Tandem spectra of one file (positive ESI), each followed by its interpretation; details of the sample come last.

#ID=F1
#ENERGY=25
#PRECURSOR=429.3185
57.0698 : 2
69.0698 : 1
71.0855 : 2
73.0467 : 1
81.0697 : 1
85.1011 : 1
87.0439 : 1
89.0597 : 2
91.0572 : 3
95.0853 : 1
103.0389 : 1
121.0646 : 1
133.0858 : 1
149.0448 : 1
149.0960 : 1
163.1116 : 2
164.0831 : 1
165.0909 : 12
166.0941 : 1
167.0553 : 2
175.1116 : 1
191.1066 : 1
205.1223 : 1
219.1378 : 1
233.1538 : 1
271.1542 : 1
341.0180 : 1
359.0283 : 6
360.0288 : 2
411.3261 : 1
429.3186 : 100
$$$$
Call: Likely siloxane background ion. (p = 0.95).

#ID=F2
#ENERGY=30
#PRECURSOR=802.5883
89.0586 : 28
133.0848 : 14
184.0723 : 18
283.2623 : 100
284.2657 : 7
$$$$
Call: [M+NH4]+ of C40H80O14; probably CCCCCCCCCCCCCCCC(=O)OCCOCCOCCOCCOCCOCCOCCOCCOCCOCCOCCOCCO or a near isomer. (p = 0.72).
Annotated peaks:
- 184.0723 C9H12O4+•
- 283.2623 C18H35O2+
Ranked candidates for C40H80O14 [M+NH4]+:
- CCCCCCCCCCCCCCCC(=O)OCCOCCOCCOCCOCCOCCOCCOCCOCCOCCOCCOCCO: 0.72
- none of these: 0.28

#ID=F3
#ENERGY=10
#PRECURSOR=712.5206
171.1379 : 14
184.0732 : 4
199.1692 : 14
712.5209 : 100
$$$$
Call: Tentatively CCCCCCCCCC(=O)OCCOCCOCCOCCOCCOCCOCCOCCOCCOC(=O)CCCCCCC (C36H70O12, [M+NH4]+). A better scan would help confirm this. (p = 0.61).
Annotated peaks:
- 171.1379 C10H19O2+
- 184.0732 C9H12O4+•
- 199.1692 C12H23O2+
- 712.5209 C36H74NO12+ (precursor)
Ranked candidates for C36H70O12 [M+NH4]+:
- CCCCCCCCCC(=O)OCCOCCOCCOCCOCCOCCOCCOCCOCCOC(=O)CCCCCCC: 0.61
- CCCCCCCCCC(=O)OCCOCCOCCOCCOCCOCCOCCOCCOCCOC(=O)C(CC)CCCC: 0.13
- CCCCCCCCCCCC(=O)OCCOCCOCCOCCOCCOCCOCCOCCOCCOC(=O)CCCCC: 0.03
- none of these: 0.23

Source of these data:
Source given for the study: Homo sapiens
Study: Recurrent unidentified spectra of human plasma (consensus spectra)
